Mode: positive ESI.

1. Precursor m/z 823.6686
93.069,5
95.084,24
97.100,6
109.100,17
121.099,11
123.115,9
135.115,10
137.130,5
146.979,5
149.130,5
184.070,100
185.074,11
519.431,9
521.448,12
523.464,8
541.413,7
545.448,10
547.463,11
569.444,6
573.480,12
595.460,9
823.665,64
Tentative composition C48H92N2O6P+. The call may need more than this one scan. RT = 69.0 min

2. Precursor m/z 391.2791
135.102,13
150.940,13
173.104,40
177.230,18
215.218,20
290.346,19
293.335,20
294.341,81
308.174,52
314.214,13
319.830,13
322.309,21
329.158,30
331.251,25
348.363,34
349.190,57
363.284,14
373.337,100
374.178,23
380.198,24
Mass differences fit CO to 363.284. Low-mass fragments fit 135.102 C6H15O3+. RT = 67.1 min

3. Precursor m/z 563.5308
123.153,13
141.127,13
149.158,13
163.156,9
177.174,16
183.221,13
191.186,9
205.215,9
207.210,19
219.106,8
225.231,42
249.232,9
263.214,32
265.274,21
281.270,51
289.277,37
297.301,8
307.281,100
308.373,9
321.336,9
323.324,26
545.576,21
Low-mass fragments fit 163.156 C6H19N4O+, 141.127 C9H17O+. RT = 71.8 min

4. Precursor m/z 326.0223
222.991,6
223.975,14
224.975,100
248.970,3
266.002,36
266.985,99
Likely inorganic or metal-containing ion. Confidence 0.80. RT = 74.2 min

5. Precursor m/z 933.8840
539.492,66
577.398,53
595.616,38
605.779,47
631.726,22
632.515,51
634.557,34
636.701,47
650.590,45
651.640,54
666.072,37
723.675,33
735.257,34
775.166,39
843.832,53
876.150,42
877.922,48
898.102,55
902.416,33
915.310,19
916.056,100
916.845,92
Tentative composition C60H117O6+. RT = 73.5 min

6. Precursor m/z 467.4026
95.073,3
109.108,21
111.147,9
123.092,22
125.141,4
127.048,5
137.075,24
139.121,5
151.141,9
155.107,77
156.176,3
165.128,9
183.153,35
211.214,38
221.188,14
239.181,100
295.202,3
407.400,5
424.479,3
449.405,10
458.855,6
Low-mass fragments fit 165.128 C11H17O+, 123.092 C7H11N2+. RT = 68.6 min

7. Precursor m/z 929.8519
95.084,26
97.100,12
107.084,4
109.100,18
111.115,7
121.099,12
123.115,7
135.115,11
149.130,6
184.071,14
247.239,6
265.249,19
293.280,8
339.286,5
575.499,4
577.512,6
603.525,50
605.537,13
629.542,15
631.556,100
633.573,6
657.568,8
Tentative composition C60H113O6+. Some main peaks are unassigned, so the spectrum may be mixed. RT = 72.6 min

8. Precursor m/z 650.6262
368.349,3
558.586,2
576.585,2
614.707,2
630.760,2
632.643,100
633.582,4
Likely inorganic or metal-containing ion. Confidence 0.80. RT = 63.8 min

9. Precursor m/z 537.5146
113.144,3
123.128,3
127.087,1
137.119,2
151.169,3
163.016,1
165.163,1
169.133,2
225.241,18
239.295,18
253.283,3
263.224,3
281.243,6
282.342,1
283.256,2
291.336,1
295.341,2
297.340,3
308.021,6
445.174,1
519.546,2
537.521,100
Low-mass fragments fit 165.163 C12H21+, 127.087 C6H11N2O+. RT = 70.9 min

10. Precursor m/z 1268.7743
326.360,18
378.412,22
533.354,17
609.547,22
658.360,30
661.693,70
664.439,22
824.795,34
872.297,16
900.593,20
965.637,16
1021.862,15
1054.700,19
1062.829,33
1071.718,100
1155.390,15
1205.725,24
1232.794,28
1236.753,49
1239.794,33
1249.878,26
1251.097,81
Mass differences fit CH4O to 1236.753, HCl to 1232.794. RT = 66.4 min

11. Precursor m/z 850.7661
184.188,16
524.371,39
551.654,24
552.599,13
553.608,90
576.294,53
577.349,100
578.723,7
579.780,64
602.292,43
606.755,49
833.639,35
Tentative composition C53H102NO6+. What was isolated is the M+2 isotope of that ion. RT = 70.7 min

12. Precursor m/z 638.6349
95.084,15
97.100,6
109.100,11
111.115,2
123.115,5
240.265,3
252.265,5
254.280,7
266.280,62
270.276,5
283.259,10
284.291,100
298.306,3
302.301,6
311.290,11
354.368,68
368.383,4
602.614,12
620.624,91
Mass differences fit H2O to 620.624, 2 H2O to 602.614. RT = 65.4 min

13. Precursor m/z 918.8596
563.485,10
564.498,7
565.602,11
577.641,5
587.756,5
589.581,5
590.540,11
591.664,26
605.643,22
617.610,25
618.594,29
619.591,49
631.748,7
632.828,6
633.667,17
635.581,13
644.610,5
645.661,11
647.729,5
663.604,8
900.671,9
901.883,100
Tentative composition C59H113O6+. What was isolated is the M+1 isotope of that ion. RT = 72.8 min

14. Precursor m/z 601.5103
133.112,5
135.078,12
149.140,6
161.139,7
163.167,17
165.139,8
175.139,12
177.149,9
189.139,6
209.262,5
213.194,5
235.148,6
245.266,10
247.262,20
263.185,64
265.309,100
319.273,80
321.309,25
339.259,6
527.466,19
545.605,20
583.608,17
Low-mass fragments fit 165.139 C10H17N2+, 161.139 C6H17N4O+, 149.140 C5H17N4O+. RT = 66.4 min

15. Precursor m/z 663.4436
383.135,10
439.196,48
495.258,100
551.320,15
Ranked ion formulas (unconfirmed): C38H63O9+ 0.15. RT = 68.6 min

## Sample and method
Source: Homo sapiens
Acquired on: LTQ Orbitrap Velos
This injection: material: cultured lung cells, lipid extract; time: 48 h; strain: Calu-3; extract: MPLEx chloroform/methanol, organic phase (lipids); method: lipidomics LC-MS/MS, positive mode, C18 column, LTQ Orbitrap Velos; treatment: pandemic H1N1 influenza virus (Cal04)
Study: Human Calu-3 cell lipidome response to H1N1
Keywords: omics, lipidomics, H7N9
Repository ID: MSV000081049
